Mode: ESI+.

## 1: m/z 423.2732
• 423.2731/1000 C22H40NaO6+ (precursor)
• 363.2510/235 C20H36NaO4+ (loss of C2H4O2)
• 364.2543/48
• 303.2295/30 C18H32NaO2+ (loss of C4H8O4)
• 363.2165/19
• 265.1776/16 C14H26NaO3+ (loss of C8H14O3)
• 83.0104/15 C2H4NaO2+
• 184.0733/13
• 304.2332/5
Assignment: Likely formula C22H40O6 ([M+Na]+, ion C22H40NaO6+). A better scan would help confirm this. Confidence 0.77. Eluted at 448 s.

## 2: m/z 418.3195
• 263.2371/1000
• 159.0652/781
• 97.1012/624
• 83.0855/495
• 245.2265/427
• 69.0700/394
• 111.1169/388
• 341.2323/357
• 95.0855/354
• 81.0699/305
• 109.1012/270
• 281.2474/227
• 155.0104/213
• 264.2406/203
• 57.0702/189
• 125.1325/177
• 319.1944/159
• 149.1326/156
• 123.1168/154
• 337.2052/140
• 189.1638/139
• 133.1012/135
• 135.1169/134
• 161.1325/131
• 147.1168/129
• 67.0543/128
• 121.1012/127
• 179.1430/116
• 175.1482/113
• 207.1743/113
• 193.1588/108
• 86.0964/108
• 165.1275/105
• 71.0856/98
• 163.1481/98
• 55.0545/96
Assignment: By mass alone: 165.1275 C11H17O+, 163.1481 C12H19+, 161.1325 C12H17+, 159.0652 C7H11O4+, 149.1326 C11H17+, 147.1168 C11H15+, 135.1169 C10H15+, 133.1012 C10H13+, 125.1325 C9H17+, 123.1168 C9H15+, 121.1012 C9H13+, 111.1169 C8H15+, 109.1012 C8H13+, 97.1012 C7H13+, 95.0855 C7H11+, 86.0964 C5H12N+, 83.0855 C6H11+, 81.0699 C6H9+, 71.0856 C5H11+, 69.0700 C5H9+, 67.0543 C5H7+, 57.0702 C4H9+, 55.0545 C4H7+. No confident formula. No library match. Eluted at 448 s.

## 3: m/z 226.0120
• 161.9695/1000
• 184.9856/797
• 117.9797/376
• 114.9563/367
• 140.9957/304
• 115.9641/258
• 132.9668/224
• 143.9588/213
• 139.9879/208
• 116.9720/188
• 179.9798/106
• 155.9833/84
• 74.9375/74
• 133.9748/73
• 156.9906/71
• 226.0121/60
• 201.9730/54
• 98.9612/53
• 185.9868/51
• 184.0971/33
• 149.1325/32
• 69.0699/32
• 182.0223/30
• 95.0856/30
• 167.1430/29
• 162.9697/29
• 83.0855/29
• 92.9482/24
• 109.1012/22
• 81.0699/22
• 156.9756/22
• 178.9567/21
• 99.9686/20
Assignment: Likely inorganic or metal-containing ion. Confidence 0.80. Eluted at 442 s.

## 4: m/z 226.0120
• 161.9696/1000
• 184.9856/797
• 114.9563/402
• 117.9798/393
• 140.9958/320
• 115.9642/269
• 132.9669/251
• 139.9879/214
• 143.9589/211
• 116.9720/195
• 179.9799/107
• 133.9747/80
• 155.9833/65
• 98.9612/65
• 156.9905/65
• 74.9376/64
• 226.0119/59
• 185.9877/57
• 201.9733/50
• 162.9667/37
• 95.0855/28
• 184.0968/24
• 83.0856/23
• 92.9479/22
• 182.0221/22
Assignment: Likely inorganic or metal-containing ion. Confidence 0.80. Eluted at 447 s.

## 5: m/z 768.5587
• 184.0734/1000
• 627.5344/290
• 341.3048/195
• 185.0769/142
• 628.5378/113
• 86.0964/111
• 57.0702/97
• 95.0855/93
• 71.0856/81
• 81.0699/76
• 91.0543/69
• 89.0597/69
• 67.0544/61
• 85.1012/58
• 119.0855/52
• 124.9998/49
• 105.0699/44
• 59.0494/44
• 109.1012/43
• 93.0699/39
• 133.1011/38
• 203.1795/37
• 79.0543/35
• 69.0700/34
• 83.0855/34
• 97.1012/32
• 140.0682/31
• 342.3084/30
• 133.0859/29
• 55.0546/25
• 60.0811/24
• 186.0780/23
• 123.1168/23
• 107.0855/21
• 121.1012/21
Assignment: By mass alone: 119.0855 C9H11+, 95.0855 C7H11+, 91.0543 C7H7+, 89.0597 C4H9O2+, 86.0964 C5H12N+, 85.1012 C6H13+, 81.0699 C6H9+, 71.0856 C5H11+, 67.0544 C5H7+, 57.0702 C4H9+. No confident formula. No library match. Eluted at 441 s.

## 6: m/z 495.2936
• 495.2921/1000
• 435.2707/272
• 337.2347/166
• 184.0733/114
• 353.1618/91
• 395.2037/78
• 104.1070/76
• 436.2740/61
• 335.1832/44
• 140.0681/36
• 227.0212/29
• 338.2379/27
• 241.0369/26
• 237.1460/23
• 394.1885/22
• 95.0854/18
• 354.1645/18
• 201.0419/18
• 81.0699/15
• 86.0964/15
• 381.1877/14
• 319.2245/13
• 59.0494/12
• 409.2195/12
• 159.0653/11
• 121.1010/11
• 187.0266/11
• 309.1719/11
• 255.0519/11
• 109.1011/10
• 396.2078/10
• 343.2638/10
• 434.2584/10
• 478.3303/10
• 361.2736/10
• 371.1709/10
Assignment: By mass alone: 104.1070 C5H14NO+, 95.0854 C7H11+, 86.0964 C5H12N+, 81.0699 C6H9+. Often a marker: 104.1070 (choline); isomers are possible. No confident formula. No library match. Eluted at 440 s.

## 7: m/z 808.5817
• 184.0732/1000
• 146.9817/483 C2H5NaO4P+
• 86.0964/308 C5H12N+
• 808.5812/122 C44H84NNaO8P+ (precursor)
• 625.5151/99
• 749.5067/82 C41H75NaO8P+ (loss of C3H9N)
• 124.9998/46
• 95.0855/44 C7H11+
• 81.0699/43 C6H9+
• 185.0768/40
• 626.5186/35
• 67.0543/32
• 624.5029/32
• 750.5107/31
• 603.5341/31
• 109.1011/25
• 748.4950/24
• 71.0730/22
• 57.0701/22
• 60.0810/21
• 71.0855/20
Assignment: Best ion formula, uncertain: C44H84NNaO8P+. Confidence 0.52. Eluted at 439 s.

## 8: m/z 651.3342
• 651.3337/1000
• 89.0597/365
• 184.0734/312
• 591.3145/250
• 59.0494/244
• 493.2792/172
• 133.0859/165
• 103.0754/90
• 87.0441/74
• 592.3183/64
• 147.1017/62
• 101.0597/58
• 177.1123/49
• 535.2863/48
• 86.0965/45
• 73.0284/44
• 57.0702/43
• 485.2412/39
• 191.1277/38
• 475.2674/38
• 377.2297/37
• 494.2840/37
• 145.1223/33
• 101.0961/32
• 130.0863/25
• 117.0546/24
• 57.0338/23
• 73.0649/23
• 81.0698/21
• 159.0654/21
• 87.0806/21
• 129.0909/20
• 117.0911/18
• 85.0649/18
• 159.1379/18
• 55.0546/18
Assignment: Losses from the precursor: C2H4O2 to 591.3145. By mass alone: 159.0654 C7H11O4+, 147.1017 C7H15O3+, 145.1223 C8H17O2+, 133.0859 C6H13O3+, 130.0863 C6H12NO2+, 129.0909 C7H13O2+, 117.0911 C6H13O2+, 117.0546 C5H9O3+, 103.0754 C5H11O2+, 101.0961 C6H13O+, 101.0597 C5H9O2+, 89.0597 C4H9O2+, 87.0806 C5H11O+, 87.0441 C4H7O2+, 86.0965 C5H12N+, 85.0649 C5H9O+, 81.0698 C6H9+, 73.0649 C4H9O+, 73.0284 C3H5O2+, 59.0494 C3H7O+, 57.0702 C4H9+, 57.0338 C3H5O+. Often a marker: 133.0859 (polyethylene glycol unit), 89.0597 (polyethylene glycol unit); isomers are possible. No confident formula. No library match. Eluted at 445 s.

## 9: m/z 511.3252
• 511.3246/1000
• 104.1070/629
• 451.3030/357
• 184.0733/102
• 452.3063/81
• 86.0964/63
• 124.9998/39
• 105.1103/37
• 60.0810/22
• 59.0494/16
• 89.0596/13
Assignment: Losses from the precursor: C2H4O2 to 451.3030. By mass alone: 104.1070 C5H14NO+, 86.0964 C5H12N+. Often a marker: 104.1070 (choline); isomers are possible. No confident formula. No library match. Eluted at 442 s.

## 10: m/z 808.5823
• 184.0733/1000
• 146.9817/453 C2H5NaO4P+
• 86.0964/302 C5H12N+
• 808.5818/115 C44H84NNaO8P+ (precursor)
• 625.5156/104
• 749.5071/80 C41H75NaO8P+ (loss of C3H9N)
• 124.9998/48
• 81.0699/43 C6H9+
• 185.0769/40
• 95.0855/40 C7H11+
• 626.5187/33
• 67.0543/31
• 603.5341/30
• 750.5104/27
• 624.5043/25
• 57.0702/24
• 60.0810/24
• 71.0730/24
• 109.1012/21
Assignment: Best ion formula, uncertain: C44H84NNaO8P+. Confidence 0.52. Eluted at 445 s.

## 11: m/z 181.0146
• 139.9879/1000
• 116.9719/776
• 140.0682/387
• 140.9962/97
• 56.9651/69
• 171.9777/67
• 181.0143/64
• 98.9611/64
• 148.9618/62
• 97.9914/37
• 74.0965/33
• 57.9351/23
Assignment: Likely inorganic or metal-containing ion. Confidence 0.80. Eluted at 445 s.

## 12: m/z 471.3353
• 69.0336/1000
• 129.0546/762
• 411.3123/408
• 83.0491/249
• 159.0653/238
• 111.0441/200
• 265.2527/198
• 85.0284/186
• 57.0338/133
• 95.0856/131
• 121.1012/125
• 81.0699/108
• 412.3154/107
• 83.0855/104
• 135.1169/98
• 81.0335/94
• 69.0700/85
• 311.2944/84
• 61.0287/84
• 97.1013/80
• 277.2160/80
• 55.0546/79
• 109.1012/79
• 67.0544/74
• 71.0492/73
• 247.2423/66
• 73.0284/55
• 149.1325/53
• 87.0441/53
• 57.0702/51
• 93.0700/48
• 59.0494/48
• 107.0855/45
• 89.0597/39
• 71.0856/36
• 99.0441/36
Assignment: By mass alone: 159.0653 C7H11O4+, 149.1325 C11H17+, 135.1169 C10H15+, 129.0546 C6H9O3+, 121.1012 C9H13+, 111.0441 C6H7O2+, 109.1012 C8H13+, 97.1013 C7H13+, 95.0856 C7H11+, 87.0441 C4H7O2+, 85.0284 C4H5O2+, 83.0855 C6H11+, 83.0491 C5H7O+, 81.0699 C6H9+, 81.0335 C5H5O+, 73.0284 C3H5O2+, 71.0492 C4H7O+, 69.0700 C5H9+, 69.0336 C4H5O+, 67.0544 C5H7+, 61.0287 C2H5O2+, 57.0702 C4H9+, 57.0338 C3H5O+, 55.0546 C4H7+. No confident formula. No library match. Eluted at 437 s.

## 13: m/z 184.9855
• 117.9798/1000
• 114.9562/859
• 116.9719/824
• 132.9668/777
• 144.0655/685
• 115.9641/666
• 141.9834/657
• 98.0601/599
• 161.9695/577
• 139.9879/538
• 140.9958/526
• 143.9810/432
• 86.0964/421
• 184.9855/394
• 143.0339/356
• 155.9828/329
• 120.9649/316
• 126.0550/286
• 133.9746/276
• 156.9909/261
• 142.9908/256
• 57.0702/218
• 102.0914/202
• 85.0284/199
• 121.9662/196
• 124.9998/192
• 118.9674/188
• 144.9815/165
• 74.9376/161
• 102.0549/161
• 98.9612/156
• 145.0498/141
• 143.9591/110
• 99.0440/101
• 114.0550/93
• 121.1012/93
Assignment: Likely inorganic or metal-containing ion. A better scan would help confirm this. Confidence 0.78. Eluted at 436 s.

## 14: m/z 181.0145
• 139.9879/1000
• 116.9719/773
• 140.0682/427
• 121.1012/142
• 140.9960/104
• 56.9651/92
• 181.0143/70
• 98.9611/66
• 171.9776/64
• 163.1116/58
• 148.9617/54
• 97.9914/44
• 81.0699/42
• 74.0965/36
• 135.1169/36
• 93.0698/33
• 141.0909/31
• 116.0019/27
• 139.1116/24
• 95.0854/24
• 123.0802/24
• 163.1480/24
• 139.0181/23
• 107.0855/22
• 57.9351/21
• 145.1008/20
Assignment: Likely inorganic or metal-containing ion. Confidence 0.80. Eluted at 440 s.

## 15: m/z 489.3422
• 129.0546/1000 C6H9O3+
• 69.0336/734 C4H5O+
• 159.0652/714 C7H11O4+
• 411.3121/524 C24H43O5+ (loss of C2H6O3)
• 265.2527/376 C18H33O+
• 111.0441/365 C6H7O2+
• 95.0855/326 C7H11+
• 83.0491/306 C5H7O+
• 81.0699/259 C6H9+
• 147.0651/259 C6H11O4+
• 395.2792/246 C23H39O5+ (loss of C3H10O3)
• 429.3208/235 C24H45O6+ (loss of C2H4O2)
• 279.2319/216 C18H31O2+
• 83.0855/204 C6H11+
• 85.0284/203 C4H5O2+
• 121.1011/194 C9H13+
• 109.1012/184 C8H13+
• 81.0335/179 C5H5O+
• 69.0700/170 C5H9+
• 57.0338/169 C3H5O+
• 135.1168/169 C10H15+
• 97.1012/160 C7H13+
• 117.0546/146 C5H9O3+
• 247.2420/140 C18H31+
• 59.0494/139 C3H7O+
• 67.0543/125 C5H7+
• 99.0441/123 C5H7O2+
• 57.0702/120 C4H9+
• 55.0546/116 C4H7+
• 412.3162/113
• 91.0390/112 C3H7O3+
• 149.1326/102 C11H17+
• 87.0441/98 C4H7O2+
• 61.0287/98 C2H5O2+
• 89.0597/97 C4H9O2+
• 123.1167/94 C9H15+
Assignment: Likely formula C26H48O8 ([M+H]+, ion C26H49O8+). Class: Fatty Acyls. Confidence 0.87. Eluted at 441 s.

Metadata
Source: Baboon
Instrument: Q Exactive
Study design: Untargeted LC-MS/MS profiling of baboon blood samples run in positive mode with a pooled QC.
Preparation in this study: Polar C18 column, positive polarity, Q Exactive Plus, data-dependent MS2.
Method: Polar C18, positive polarity, Q Exactive Plus, ddMS2
Material: blood
Title: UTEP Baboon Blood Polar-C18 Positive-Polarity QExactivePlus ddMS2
